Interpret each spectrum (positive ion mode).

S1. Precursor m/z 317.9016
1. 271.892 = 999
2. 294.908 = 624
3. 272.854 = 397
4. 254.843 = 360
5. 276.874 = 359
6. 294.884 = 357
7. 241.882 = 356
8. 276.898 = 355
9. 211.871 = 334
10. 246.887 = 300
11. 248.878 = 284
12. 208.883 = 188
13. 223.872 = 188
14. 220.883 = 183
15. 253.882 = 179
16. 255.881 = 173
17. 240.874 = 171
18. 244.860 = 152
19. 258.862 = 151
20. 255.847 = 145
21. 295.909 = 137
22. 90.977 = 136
Reads as inorganic or metal-containing ion. Retention time: 500 s.

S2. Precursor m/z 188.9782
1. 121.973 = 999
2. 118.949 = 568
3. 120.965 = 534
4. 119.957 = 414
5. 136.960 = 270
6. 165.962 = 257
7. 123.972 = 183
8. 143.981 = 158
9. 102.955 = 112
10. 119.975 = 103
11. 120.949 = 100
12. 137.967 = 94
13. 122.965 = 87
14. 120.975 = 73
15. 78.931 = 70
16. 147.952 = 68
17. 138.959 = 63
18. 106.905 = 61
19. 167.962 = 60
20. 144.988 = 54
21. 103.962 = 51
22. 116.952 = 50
Reads as inorganic or metal-containing ion. Retention time: 500 s.

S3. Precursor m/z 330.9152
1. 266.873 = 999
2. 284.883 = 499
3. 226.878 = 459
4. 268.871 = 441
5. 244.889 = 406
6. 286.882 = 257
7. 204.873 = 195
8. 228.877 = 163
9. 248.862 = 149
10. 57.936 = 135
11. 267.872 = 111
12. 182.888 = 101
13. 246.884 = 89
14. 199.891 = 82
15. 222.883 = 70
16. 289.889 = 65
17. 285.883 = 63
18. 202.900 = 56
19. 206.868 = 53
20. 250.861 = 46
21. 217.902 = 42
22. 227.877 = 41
Reads as inorganic or metal-containing ion. Retention time: 500 s.

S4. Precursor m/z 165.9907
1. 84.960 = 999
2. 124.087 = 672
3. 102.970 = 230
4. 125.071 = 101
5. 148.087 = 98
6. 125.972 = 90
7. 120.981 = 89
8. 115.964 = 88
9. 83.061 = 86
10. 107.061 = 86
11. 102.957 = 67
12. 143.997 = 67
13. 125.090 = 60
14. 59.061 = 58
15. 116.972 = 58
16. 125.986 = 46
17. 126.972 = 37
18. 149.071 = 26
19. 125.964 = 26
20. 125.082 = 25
Reads as inorganic or metal-containing ion. A better scan would help confirm this. Retention time: 500 s.

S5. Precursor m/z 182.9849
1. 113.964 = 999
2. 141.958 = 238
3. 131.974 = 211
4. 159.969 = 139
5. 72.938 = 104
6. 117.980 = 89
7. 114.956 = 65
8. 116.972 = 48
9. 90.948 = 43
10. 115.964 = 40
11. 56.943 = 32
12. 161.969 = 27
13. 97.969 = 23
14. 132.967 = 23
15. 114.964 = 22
Reads as inorganic or metal-containing ion. Retention time: 500 s.

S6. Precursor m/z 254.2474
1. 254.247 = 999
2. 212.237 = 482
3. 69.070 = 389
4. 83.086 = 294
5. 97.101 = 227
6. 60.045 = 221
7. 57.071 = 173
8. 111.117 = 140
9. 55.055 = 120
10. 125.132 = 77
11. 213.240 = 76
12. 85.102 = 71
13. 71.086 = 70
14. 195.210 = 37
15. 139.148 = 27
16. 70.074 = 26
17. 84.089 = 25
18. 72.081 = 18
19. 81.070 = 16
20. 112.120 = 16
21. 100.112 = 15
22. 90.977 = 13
Losses from the precursor: C2H2O to 212.237. Likely formula C16H31NO ([M+H]+, ion C16H32NO+). Retention time: 501 s.

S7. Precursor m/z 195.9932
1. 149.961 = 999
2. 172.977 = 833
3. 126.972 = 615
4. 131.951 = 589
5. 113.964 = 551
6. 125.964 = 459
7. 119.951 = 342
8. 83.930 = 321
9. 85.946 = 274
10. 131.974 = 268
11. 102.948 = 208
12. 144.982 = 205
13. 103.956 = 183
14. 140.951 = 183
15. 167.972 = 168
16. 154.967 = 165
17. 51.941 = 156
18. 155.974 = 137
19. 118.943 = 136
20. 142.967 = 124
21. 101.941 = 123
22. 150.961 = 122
Reads as inorganic or metal-containing ion. Retention time: 501 s.

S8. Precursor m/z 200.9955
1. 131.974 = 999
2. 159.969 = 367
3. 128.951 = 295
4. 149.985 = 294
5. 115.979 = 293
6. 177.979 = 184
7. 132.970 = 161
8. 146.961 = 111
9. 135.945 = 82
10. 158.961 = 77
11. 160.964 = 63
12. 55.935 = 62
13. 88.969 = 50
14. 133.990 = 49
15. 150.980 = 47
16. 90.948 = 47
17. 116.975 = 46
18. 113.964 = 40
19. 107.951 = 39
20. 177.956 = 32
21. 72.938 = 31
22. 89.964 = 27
Reads as inorganic or metal-containing ion. Retention time: 502 s.

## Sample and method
Instrument: Q Exactive
Run type: blank
Study: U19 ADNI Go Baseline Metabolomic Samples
Tags: plasma
